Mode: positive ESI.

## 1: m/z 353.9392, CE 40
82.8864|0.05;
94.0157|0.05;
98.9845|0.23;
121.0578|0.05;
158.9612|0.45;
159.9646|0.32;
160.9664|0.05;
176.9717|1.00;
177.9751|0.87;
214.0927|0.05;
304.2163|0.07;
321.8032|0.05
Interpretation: Likely inorganic or metal-containing ion. Confidence 0.80. RT 18.6 min.

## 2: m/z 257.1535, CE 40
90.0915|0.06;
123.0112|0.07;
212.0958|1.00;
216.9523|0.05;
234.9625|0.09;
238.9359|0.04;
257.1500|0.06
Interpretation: Mass differences fit C2H7N to 212.0958. Low-mass fragments fit 90.0915 C4H12NO+. No formula scored well. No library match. RT 18.6 min.

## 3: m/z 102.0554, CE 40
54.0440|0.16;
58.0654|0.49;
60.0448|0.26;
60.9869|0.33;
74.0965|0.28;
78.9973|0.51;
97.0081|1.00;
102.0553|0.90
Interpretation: Likely formula C4H7NO2 ([M+H]+, ion C4H8NO2+). The spectrum may be mixed. RT 18.6 min.

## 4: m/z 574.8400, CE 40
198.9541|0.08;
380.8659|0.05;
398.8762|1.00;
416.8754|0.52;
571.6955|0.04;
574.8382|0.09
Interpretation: Likely inorganic or metal-containing ion. Confidence 0.65. RT 18.6 min.

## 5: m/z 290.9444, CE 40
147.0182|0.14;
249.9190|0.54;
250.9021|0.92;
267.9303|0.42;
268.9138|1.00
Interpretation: Likely inorganic or metal-containing ion. Confidence 0.80. RT 18.7 min.

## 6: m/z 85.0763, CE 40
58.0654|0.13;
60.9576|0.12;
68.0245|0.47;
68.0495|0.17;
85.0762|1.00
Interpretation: Likely formula C4H8N2 ([M+H]+, ion C4H9N2+). RT 18.7 min.

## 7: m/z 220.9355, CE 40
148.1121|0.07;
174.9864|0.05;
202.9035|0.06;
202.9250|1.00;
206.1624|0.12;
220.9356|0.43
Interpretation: Likely inorganic or metal-containing ion. Confidence 0.80. RT 18.7 min.

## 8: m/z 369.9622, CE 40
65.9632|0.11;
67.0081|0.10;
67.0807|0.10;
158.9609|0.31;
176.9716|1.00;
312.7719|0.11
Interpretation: Likely inorganic or metal-containing ion. Confidence 0.65. RT 18.7 min.

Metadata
Mass spectrometer: Thermo Q Exactive HF-X Orbitrap
Preparation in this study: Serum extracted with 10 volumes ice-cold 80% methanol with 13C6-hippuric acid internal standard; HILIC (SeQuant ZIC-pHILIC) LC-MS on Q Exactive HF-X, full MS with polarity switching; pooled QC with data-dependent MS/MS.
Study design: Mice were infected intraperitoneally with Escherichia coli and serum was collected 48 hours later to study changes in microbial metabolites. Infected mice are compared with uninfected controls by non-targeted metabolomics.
Method: positive ion data-dependent MS/MS
Run type: pooled QC
This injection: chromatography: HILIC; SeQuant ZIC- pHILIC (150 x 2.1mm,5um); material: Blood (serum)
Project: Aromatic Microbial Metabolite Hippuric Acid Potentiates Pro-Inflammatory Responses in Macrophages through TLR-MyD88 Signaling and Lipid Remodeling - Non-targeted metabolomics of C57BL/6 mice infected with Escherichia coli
